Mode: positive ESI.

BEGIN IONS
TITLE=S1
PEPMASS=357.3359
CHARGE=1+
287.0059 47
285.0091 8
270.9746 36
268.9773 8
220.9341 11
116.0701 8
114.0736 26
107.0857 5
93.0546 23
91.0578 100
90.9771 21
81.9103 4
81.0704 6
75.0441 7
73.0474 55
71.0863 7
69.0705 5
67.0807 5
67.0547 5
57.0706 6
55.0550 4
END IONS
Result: Ion formula C22H45O3+; adduct and structure open. This scan alone may not settle the call. Some main peaks are unassigned, so the spectrum may be mixed. Retention 8.4 min.

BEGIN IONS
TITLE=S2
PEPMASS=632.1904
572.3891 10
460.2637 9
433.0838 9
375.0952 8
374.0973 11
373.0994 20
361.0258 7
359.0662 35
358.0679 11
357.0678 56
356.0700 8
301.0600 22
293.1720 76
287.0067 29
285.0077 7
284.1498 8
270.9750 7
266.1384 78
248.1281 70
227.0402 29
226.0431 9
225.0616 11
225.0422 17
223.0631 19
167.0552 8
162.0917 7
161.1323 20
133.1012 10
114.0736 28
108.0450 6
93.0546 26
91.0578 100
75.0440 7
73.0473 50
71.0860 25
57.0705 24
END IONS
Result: By mass alone: 161.1323 C12H17+, 133.1012 C10H13+, 108.0450 C6H6NO+, 93.0546 C3H9O3+, 75.0440 C3H7O2+, 71.0860 C5H11+, 57.0705 C4H9+. Formula: undetermined. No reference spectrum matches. Retention 9.0 min.

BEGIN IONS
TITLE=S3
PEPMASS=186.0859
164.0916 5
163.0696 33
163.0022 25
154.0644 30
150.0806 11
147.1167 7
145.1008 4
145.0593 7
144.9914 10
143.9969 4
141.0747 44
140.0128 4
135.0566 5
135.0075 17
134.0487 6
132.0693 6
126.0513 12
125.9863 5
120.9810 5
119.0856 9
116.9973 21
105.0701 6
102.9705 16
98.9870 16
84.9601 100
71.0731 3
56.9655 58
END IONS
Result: Formula: undetermined. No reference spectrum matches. Retention 5.0 min.

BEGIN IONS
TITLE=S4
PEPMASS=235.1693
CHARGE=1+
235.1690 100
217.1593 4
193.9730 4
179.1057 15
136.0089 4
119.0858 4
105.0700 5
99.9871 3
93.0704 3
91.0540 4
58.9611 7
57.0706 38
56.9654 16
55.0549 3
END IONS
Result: C15H23O2+; most likely C15H22O2 as [M+H]+. No structure assigned. Retention 6.8 min.
Chance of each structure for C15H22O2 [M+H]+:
  3,5-Ditert-butyl-4-hydroxybenzaldehyde, CC(C)(C)c1cc(C=O)cc(C(C)(C)C)c1O 0.21
  3,5-Di-tert-butylsalicylaldehyde, CC(C)(C)c1cc(C=O)c(O)c(C(C)(C)C)c1 0.05
  other 0.74
Peaks:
  235.1690 = C15H23O2+ precursor
  217.1593 = C15H21O+
  119.0858 = C9H11+
  105.0700 = C8H9+
  93.0704 = C7H9+
  91.0540 = C7H7+
  57.0706 = C4H9+
  55.0549 = C4H7+

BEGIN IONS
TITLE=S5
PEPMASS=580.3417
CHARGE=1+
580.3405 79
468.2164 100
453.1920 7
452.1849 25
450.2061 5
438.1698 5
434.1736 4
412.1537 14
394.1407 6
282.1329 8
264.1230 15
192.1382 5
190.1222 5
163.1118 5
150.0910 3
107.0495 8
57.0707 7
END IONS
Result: By mass alone: 107.0495 C7H7O+, 57.0707 C4H9+. Tentative formulas, best first: C31H51NO7P+, score 0.23. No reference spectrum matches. Retention 9.6 min.

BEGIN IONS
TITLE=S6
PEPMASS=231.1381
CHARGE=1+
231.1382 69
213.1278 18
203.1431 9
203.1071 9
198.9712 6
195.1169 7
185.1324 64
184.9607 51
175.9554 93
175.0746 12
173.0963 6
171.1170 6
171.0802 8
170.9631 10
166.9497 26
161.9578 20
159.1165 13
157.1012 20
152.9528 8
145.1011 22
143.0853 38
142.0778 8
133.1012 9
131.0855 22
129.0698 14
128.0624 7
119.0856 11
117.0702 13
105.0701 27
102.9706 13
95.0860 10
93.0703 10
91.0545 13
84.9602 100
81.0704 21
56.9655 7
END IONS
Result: Ion formula C15H19O2+; adduct and structure open. Retention 4.9 min.

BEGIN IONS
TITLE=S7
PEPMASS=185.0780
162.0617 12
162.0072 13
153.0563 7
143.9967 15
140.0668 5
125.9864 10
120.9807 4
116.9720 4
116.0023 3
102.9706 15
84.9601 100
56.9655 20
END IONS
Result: Likely inorganic or metal-containing ion. Retention 4.9 min.

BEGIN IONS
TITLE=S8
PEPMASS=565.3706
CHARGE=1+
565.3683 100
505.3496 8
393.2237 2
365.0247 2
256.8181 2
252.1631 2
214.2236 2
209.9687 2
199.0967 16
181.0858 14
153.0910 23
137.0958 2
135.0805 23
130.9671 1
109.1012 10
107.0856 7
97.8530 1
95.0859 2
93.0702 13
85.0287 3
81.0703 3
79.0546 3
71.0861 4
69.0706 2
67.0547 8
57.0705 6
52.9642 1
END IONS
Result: Precursor loses C2H4O2 to 505.3496. By mass alone: 109.1012 C8H13+, 107.0856 C8H11+, 95.0859 C7H11+, 93.0702 C7H9+, 85.0287 C4H5O2+, 81.0703 C6H9+, 79.0546 C6H7+, 71.0861 C5H11+, 69.0706 C5H9+, 67.0547 C5H7+, 57.0705 C4H9+. Tentative formulas, best first: C27H53N2O10+, score 0.15. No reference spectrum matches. Retention 9.0 min.

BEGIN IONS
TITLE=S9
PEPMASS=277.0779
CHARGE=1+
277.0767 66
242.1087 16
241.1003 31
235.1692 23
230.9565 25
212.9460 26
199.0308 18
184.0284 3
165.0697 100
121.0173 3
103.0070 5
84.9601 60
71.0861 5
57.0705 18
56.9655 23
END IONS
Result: Ion formula C19H14Cl+; adduct and structure open. Retention 4.8 min.

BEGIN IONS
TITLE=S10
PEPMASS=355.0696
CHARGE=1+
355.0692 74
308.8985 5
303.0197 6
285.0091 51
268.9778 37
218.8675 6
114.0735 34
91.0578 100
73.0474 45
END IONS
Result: Likely siloxane background ion. Retention 9.0 min.

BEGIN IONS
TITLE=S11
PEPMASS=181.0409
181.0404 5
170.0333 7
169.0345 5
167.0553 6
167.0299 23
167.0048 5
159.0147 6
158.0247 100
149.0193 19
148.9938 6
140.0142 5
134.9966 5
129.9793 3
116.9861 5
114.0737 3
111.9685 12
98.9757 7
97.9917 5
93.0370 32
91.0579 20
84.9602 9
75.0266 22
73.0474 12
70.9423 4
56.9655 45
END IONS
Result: Probably not a sample metabolite as such: calcium adduct ion, CaC7H11NO2+. Retention 4.9 min.

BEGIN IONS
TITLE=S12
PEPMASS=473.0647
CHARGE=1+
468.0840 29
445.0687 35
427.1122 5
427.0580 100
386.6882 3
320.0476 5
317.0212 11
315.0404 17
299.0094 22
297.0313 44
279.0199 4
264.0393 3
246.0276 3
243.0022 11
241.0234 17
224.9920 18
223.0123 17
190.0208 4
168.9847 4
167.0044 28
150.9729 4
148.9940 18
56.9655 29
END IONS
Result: Precursor loses CO to 445.0687, CH2O2 to 427.0580, C6H8O6 to 297.0313. Tentative formulas, best first: C21H17N2O9S+, score 0.28. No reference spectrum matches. Retention 6.9 min.

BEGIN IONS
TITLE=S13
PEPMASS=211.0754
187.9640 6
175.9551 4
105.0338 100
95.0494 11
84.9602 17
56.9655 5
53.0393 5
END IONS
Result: C14H11O2+; most likely C14H10O2 as [M+H]+. No structure assigned. Retention 5.7 min.
Chance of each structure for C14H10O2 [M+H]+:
  Benzil, O=C(C(=O)c1ccccc1)c1ccccc1 0.44
  other 0.56
Peaks:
  105.0338 = C7H5O+
  95.0494 = C6H7O+
  53.0393 = C4H5+

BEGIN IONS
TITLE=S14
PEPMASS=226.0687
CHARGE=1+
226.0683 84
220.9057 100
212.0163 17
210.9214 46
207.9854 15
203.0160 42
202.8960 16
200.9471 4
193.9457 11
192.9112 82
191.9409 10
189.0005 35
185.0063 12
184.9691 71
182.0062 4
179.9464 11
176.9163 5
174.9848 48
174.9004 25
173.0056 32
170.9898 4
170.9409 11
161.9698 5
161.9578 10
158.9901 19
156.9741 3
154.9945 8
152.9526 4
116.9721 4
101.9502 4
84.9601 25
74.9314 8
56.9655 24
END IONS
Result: Ion formula C8H13NNaO5+; adduct and structure open. This ion alone may not settle the call. Some main peaks are unassigned, so the spectrum may be mixed. Retention 0.3 min.

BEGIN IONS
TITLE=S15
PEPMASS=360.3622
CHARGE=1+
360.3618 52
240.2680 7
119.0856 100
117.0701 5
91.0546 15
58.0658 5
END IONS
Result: Tentatively (4-ethylphenyl)methyl-dimethyl-tetradecylazanium, CCCCCCCCCCCCCC[N+](C)(C)Cc1ccc(CC)cc1 or a related isomer (C25H46N, [M]+). Class: Benzene and substituted derivatives. Retention 7.5 min.
Chance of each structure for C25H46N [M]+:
  (4-ethylphenyl)methyl-dimethyl-tetradecylazanium, CCCCCCCCCCCCCC[N+](C)(C)Cc1ccc(CC)cc1 0.62
  other 0.38
Peaks:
  360.3618 = C25H46N+ precursor
  240.2680 = C16H34N+
  119.0856 = C9H11+
  117.0701 = C9H9+
  91.0546 = C7H7+
  58.0658 = C3H8N+

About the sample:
Instrument: Q Exactive Plus
Material: backyard soil
Method: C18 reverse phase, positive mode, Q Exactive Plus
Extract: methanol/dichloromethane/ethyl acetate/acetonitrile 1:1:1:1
Setting: city: Ladera Ranch
State: CA
Title: Universtiy of Oklahoma USA soils 2019
Keywords: soil, citizen science
Repository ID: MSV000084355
